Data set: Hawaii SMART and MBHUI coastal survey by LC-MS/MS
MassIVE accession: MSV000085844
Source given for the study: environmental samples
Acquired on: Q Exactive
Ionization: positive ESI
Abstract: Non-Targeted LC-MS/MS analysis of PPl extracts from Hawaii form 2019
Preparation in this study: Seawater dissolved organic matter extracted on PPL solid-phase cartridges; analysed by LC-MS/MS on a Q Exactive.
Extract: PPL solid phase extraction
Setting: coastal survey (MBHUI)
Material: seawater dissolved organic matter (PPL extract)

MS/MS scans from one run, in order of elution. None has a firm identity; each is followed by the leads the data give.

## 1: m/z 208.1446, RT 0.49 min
{"peaks": [[82.0658, 6, "C5H8N+ (loss of C6H10N2O)"], [84.0817, 9, "C5H10N+ (loss of C6H8N2O)"], [97.0765, 9, "C5H9N2+ (loss of C6H9NO)"], [98.0970, 7, "C6H12N+ (loss of C5H6N2O)"], [103.1318, 6], [108.0811, 8, "C7H10N+ (loss of C4H8N2O)"], [109.0766, 11, "C6H9N2+ (loss of C5H9NO)"], [110.0601, 7, "C6H8NO+ (loss of C5H10N2)"], [111.0920, 9, "C6H11N2+ (loss of C5H7NO)"], [112.0756, 7, "C6H10NO+ (loss of C5H8N2)"], [119.0876, 6], [120.0815, 8, "C8H10N+ (loss of C3H8N2O)"], [121.8717, 6], [122.0965, 8, "C8H12N+ (loss of C3H6N2O)"], [123.0920, 6, "C7H11N2+ (loss of C4H7NO)"], [124.0865, 8, "C6H10N3+ (loss of C5H8O)"], [136.0753, 6, "C8H10NO+ (loss of C3H8N2)"], [137.1071, 12, "C8H13N2+ (loss of C3H5NO)"], [138.1033, 9, "C7H12N3+ (loss of C4H6O)"], [149.1078, 15, "C9H13N2+ (loss of C2H5NO)"], [150.0911, 8, "C9H12NO+ (loss of C2H6N2)"], [152.0716, 9], [152.1189, 7, "C8H14N3+ (loss of C3H4O)"], [162.0912, 8, "C10H12NO+ (loss of CH6N2)"], [163.1228, 16, "C10H15N2+ (loss of CH3NO)"], [166.1345, 12, "C9H16N3+ (loss of C2H2O)"], [166.8665, 8], [181.0977, 9], [181.1335, 17, "C10H17N2O+ (loss of HCN)"], [184.9690, 10], [190.1344, 13, "C11H16N3+ (loss of H2O)"], [191.1175, 9], [191.1551, 8], [202.9619, 7], [208.1451, 100, "C11H18N3O+ (precursor)"]]}
Tentative composition C11H18N3O+. Estimated probability 0.61.
Chance of each structure for C11H17N3O [M+H]+: Alchornine, C=C(C)C1CN2C(=O)CC(C)(C)NC2=N1: 0.14; none of these: 0.86

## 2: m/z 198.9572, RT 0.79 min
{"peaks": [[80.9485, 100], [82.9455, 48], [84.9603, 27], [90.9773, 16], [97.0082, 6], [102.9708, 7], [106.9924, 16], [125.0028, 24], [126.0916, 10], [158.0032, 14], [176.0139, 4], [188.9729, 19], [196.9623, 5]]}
Likely inorganic or metal-containing ion. Estimated probability 0.80.

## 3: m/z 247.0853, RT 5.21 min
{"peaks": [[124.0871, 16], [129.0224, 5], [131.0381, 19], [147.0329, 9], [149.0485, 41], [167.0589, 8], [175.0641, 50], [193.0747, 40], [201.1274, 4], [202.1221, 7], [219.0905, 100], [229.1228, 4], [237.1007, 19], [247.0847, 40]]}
Probably not a sample metabolite as such: calcium adduct ion, CaC9H19O5+. Estimated probability 0.63.

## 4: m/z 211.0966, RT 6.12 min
{"peaks": [[81.0705, 6, "C6H9+ (loss of C5H6O4)"], [93.0705, 5, "C7H9+ (loss of C4H6O4)"], [95.0496, 13, "C6H7O+ (loss of C5H8O3)"], [95.0860, 6, "C7H11+ (loss of C4H4O4)"], [99.0447, 7, "C5H7O2+ (loss of C6H8O2)"], [105.0339, 59, "C7H5O+ (loss of C4H10O3)"], [105.0701, 6, "C8H9+ (loss of C3H6O4)"], [107.0858, 9, "C8H11+ (loss of C3H4O4)"], [109.0651, 5, "C7H9O+ (loss of C4H6O3)"], [111.0808, 5, "C7H11O+ (loss of C4H4O3)"], [119.0857, 4, "C9H11+ (loss of C2H4O4)"], [123.0807, 4, "C8H11O+ (loss of C3H4O3)"], [125.0963, 5, "C8H13O+ (loss of C3H2O3)"], [133.1010, 8, "C10H13+ (loss of CH2O4)"], [137.0960, 4, "C9H13O+ (loss of C2H2O3)"], [147.1168, 10], [149.0598, 100, "C9H9O2+ (loss of C2H6O2)"], [151.0755, 7, "C9H11O2+ (loss of C2H4O2)"], [151.1116, 11], [165.1273, 9], [175.1120, 6], [183.1376, 6], [193.1223, 11]]}
[M+H]+ of C11H14O4; best candidate, uncertain: 2-(2-Hydroxyethoxy)ethyl benzoate, O=C(OCCOCCO)c1ccccc1. Estimated probability 0.56.
Chance of each structure for C11H14O4 [M+H]+: 2-(2-Hydroxyethoxy)ethyl benzoate, O=C(OCCOCCO)c1ccccc1: 0.56; none of these: 0.44

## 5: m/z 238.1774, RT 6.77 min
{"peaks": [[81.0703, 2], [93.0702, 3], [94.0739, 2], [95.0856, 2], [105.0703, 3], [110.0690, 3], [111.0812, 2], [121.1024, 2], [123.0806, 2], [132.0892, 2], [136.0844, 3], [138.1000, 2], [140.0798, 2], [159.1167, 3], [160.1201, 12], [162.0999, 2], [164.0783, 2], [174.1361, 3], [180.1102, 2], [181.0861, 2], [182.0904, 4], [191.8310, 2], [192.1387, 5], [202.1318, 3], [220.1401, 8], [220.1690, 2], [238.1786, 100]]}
Composition C12H25NNaO2+; not identified further. Another ion of the same compound would help confirm this.

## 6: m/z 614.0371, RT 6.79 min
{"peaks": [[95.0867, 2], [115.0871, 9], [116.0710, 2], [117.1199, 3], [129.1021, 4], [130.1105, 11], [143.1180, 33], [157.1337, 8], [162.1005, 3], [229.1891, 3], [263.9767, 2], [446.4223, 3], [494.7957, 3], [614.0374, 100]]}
Small ions: 157.1337 C8H17N2O+, 143.1180 C7H15N2O+, 116.0710 C5H10NO2+, 115.0871 C5H11N2O+. Formula: undetermined. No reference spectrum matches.

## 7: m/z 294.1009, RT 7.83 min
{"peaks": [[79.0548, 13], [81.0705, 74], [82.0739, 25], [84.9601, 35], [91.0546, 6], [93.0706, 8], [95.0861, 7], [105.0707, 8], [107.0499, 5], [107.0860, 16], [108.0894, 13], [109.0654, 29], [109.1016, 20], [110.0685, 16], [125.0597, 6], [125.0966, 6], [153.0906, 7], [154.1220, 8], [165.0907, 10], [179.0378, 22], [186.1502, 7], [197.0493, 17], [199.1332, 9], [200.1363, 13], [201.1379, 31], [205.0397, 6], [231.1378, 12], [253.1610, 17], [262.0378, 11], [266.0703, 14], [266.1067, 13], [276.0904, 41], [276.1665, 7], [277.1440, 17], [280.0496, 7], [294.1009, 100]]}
Losses from the precursor: H2O to 276.0904, CO to 266.1067, C2H4 to 266.0703. Small ions: 125.0966 C8H13O+, 109.1016 C8H13+, 109.0654 C7H9O+, 107.0860 C8H11+, 107.0499 C7H7O+, 105.0707 C8H9+, 95.0861 C7H11+, 93.0706 C7H9+, 91.0546 C7H7+, 81.0705 C6H9+, 79.0548 C6H7+. Formula: undetermined. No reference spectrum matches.

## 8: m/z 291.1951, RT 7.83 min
{"peaks": [[81.0704, 44, "C6H9+"], [83.0498, 53, "C5H7O+"], [93.0702, 47, "C7H9+ (loss of C11H18O3)"], [95.0860, 48, "C7H11+ (loss of C11H16O3)"], [105.0701, 45, "C8H9+ (loss of C10H18O3)"], [107.0860, 74, "C8H11+ (loss of C10H16O3)"], [109.0651, 42, "C7H9O+ (loss of C11H18O2)"], [119.0858, 48, "C9H11+ (loss of C9H16O3)"], [121.0650, 39, "C8H9O+ (loss of C10H18O2)"], [121.1011, 44], [123.0809, 46, "C8H11O+ (loss of C10H16O2)"], [133.1011, 51, "C10H13+ (loss of C8H14O3)"], [135.0807, 56, "C9H11O+ (loss of C9H16O2)"], [137.0963, 37, "C9H13O+ (loss of C9H14O2)"], [143.0856, 40, "C11H11+ (loss of C7H16O3)"], [145.1014, 64, "C11H13+ (loss of C7H14O3)"], [147.0802, 45, "C10H11O+ (loss of C8H16O2)"], [147.1166, 39, "C11H15+ (loss of C7H12O3)"], [149.0961, 36, "C10H13O+ (loss of C8H14O2)"], [157.1015, 64, "C12H13+ (loss of C6H14O3)"], [159.1169, 52, "C12H15+ (loss of C6H12O3)"], [161.0962, 38, "C11H13O+ (loss of C7H14O2)"], [163.1123, 49, "C11H15O+ (loss of C7H12O2)"], [171.1168, 52, "C13H15+ (loss of C5H12O3)"], [173.1331, 46, "C13H17+ (loss of C5H10O3)"], [175.1120, 50, "C12H15O+ (loss of C6H12O2)"], [185.1328, 54, "C14H17+ (loss of C4H10O3)"], [189.0907, 51, "C12H13O2+ (loss of C6H14O)"], [199.1109, 39], [203.1433, 40, "C14H19O+ (loss of C4H8O2)"], [215.1439, 45, "C15H19O+ (loss of C3H8O2)"], [231.1383, 71, "C15H19O2+ (loss of C3H8O)"], [245.1537, 88, "C16H21O2+ (loss of C2H6O)"], [255.1749, 37, "C18H23O+ (loss of 2 H2O)"], [273.1491, 81], [273.1836, 100]]}
Composition C18H27O3+; not identified further. Estimated probability 1.00.

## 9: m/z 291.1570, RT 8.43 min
{"peaks": [[81.0704, 4, "C6H9+"], [93.0705, 5, "C7H9+ (loss of C8H15NaO4)"], [95.0860, 4, "C7H11+ (loss of C8H13NaO4)"], [105.0701, 5, "C8H9+ (loss of C7H15NaO4)"], [107.0861, 6, "C8H11+ (loss of C7H13NaO4)"], [109.0649, 4, "C7H9O+ (loss of C8H15NaO3)"], [109.1015, 4, "C8H13+ (loss of C7H11NaO4)"], [111.0807, 3, "C7H11O+ (loss of C8H13NaO3)"], [119.0859, 4, "C9H11+ (loss of C6H13NaO4)"], [121.1013, 3], [131.0856, 3, "C10H11+ (loss of C5H13NaO4)"], [133.1011, 6, "C10H13+ (loss of C5H11NaO4)"], [135.0806, 4, "C9H11O+ (loss of C6H13NaO3)"], [137.0964, 3, "C9H13O+ (loss of C6H11NaO3)"], [145.1013, 7, "C11H13+ (loss of C4H11NaO4)"], [147.1170, 3, "C11H15+ (loss of C4H9NaO4)"], [149.0964, 3, "C10H13O+ (loss of C5H11NaO3)"], [151.0757, 5, "C9H11O2+ (loss of C6H13NaO2)"], [156.9958, 4], [157.1017, 4, "C12H13+ (loss of C3H11NaO4)"], [159.1171, 4, "C12H15+ (loss of C3H9NaO4)"], [171.1167, 4, "C13H15+ (loss of C2H9NaO4)"], [173.1328, 3, "C13H17+ (loss of C2H7NaO4)"], [175.1118, 3, "C12H15O+ (loss of C3H9NaO3)"], [185.1329, 3, "C14H17+ (loss of CH7NaO4)"], [187.1483, 3, "C14H19+ (loss of CH5NaO4)"], [189.1277, 4, "C13H17O+ (loss of C2H7NaO3)"], [207.1384, 4, "C13H19O2+ (loss of C2H5NaO2)"], [217.1226, 3, "C14H17O2+ (loss of CH7NaO2)"], [227.1434, 4], [231.1387, 4, "C15H19O2+ (loss of H5NaO2)"], [245.1532, 6], [255.1744, 4], [273.1489, 7], [273.1850, 11], [291.1570, 100, "C15H24NaO4+ (precursor)"]]}
Composition C15H24NaO4+; not identified further. Another ion of the same compound would help confirm this. Estimated probability 0.95.

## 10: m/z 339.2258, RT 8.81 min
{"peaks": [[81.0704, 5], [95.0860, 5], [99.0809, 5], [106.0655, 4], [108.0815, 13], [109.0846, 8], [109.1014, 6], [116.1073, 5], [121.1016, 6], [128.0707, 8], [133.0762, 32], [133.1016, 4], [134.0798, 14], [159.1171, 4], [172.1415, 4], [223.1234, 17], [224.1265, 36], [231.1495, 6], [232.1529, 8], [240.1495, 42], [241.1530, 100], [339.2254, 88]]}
Composition C21H28N3O+; not identified further. The selected precursor is its M+1 isotope peak.

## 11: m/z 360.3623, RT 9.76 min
{"peaks": [[81.0703, 4, "C6H9+"], [91.0547, 50, "C7H7+"], [95.0862, 5, "C7H11+"], [101.0601, 4], [107.0862, 4, "C8H11+"], [109.1017, 3, "C8H13+"], [115.0756, 4], [119.0858, 2, "C9H11+"], [121.1013, 3], [129.0735, 3], [135.1170, 2, "C10H15+"], [147.1176, 2, "C11H15+"], [154.1222, 4], [164.1067, 5], [182.1539, 15], [200.1647, 9], [268.2998, 31, "C18H38N+ (loss of C7H8)"], [342.3152, 3], [360.3629, 100, "C25H46N+ (precursor)"]]}
Tentatively Cetalkonium, CCCCCCCCCCCCCCCC[N+](C)(C)Cc1ccccc1 or a related isomer (C25H46N, [M]+). Class: Benzene and substituted derivatives. Estimated probability 0.58.
Chance of each structure for C25H46N [M]+: Cetalkonium, CCCCCCCCCCCCCCCC[N+](C)(C)Cc1ccccc1: 0.58; benzyl-ethyl-methyl-pentadecylazanium, CCCCCCCCCCCCCCC[N+](C)(CC)Cc1ccccc1: 0.06; none of these: 0.36

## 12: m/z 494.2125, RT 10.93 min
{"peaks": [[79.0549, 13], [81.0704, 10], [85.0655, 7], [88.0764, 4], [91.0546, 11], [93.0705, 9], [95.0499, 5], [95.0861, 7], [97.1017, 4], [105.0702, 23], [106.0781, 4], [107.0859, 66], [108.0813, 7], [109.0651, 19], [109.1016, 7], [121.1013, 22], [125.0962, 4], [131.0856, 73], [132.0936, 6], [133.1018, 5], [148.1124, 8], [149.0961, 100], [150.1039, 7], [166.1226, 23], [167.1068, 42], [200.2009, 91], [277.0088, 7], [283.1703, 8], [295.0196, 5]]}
Small ions: 148.1124 C10H14N+, 131.0856 C10H11+, 109.1016 C8H13+, 109.0651 C7H9O+, 108.0813 C7H10N+, 107.0859 C8H11+, 105.0702 C8H9+, 95.0861 C7H11+, 93.0705 C7H9+, 91.0546 C7H7+, 85.0655 C5H9O+, 81.0704 C6H9+, 79.0549 C6H7+. Candidate ion formulas, none certain: C23H32N3O9+, score 0.29. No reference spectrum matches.

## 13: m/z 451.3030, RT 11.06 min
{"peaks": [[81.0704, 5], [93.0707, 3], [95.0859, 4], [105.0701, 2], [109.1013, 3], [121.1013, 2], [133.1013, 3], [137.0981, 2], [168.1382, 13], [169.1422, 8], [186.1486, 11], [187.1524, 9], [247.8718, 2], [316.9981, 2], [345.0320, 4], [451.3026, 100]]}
Tentative composition C24H44NaO6+.

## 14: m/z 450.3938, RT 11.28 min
{"peaks": [[81.0705, 9, "C6H9+"], [83.0860, 7, "C6H11+"], [93.0704, 23, "C7H9+"], [95.0859, 7, "C7H11+"], [97.1016, 7, "C7H13+"], [107.0859, 64, "C8H11+"], [109.1015, 13, "C8H13+"], [121.1015, 4], [123.1171, 36, "C9H15+"], [133.1012, 21, "C10H13+"], [135.1167, 5, "C10H15+"], [150.1275, 6, "C10H16N+"], [151.1117, 35, "C10H15O+"], [154.1226, 5, "C9H16NO+"], [168.1383, 40, "C10H18NO+"], [169.1222, 6, "C10H17O2+"], [186.1489, 13, "C10H20NO2+"], [247.2421, 8, "C18H31+"], [265.2523, 9], [282.2789, 38], [283.2630, 100], [432.3843, 21, "C28H50NO2+ (loss of H2O)"], [450.3998, 4, "C28H52NO3+ (precursor)"]]}
Composition C28H52NO3+; not identified further. Estimated probability 0.96.

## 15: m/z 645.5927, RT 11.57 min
{"peaks": [[82.0658, 100, "C5H8N+"], [83.0497, 17, "C5H7O+"], [100.0761, 45, "C5H10NO+"], [364.3219, 7, "C23H42NO2+"]]}
Tentative composition C41H77N2O3+. Estimated probability 0.57.
Chance of each structure for C41H76N2O3 [M+H]+: CCCCCCCCC=CCCCCCCCC(=O)NC(CCC(C)=O)NC(=O)CCCCCCCC=CCCCCCCCC (in silico): 0.14; none of these: 0.86

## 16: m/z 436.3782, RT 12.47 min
{"peaks": [[81.0705, 16, "C6H9+"], [95.0860, 21, "C7H11+"], [109.1015, 18, "C8H13+"], [136.1126, 4, "C9H14N+"], [137.0962, 7, "C9H13O+"], [137.1327, 6, "C10H17+"], [154.1227, 100, "C9H16NO+"], [155.1264, 6], [171.1496, 4], [172.1333, 94, "C9H18NO2+"], [172.1694, 35, "C10H22NO+"], [282.2793, 7, "C18H36NO+ (loss of C9H14O2)"], [418.3649, 4], [436.3797, 9, "C27H50NO3+ (precursor)"]]}
C27H50NO3+; most likely C27H49NO3 as [M+H]+. No structure assigned. Estimated probability 0.90.
